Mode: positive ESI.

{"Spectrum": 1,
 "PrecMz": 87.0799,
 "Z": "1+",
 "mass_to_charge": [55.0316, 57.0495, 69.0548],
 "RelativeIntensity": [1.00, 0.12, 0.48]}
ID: Tentative composition C5H11O+. This scan alone may not settle the call. Much of the strong signal is not assigned to this ion. Retention 839 s.

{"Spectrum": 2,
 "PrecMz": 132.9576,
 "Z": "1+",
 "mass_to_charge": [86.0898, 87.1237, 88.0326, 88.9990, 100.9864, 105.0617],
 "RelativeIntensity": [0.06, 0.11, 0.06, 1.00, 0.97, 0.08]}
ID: Likely inorganic or metal-containing ion. This scan alone may not settle the call. Retention 839 s.

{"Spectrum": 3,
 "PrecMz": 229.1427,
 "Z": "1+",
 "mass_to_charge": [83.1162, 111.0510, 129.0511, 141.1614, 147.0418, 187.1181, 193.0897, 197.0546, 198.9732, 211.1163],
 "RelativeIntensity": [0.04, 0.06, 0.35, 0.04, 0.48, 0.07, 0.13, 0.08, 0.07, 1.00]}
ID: Tentative composition C12H21O4+. This scan alone may not settle the call. Much of the strong signal is not assigned to this ion. Retention 839 s.

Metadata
Species: Homo sapiens
Instrument: LTQ Orbitrap Velos (Thermo Scientific)
Material: maternal plasma
Title: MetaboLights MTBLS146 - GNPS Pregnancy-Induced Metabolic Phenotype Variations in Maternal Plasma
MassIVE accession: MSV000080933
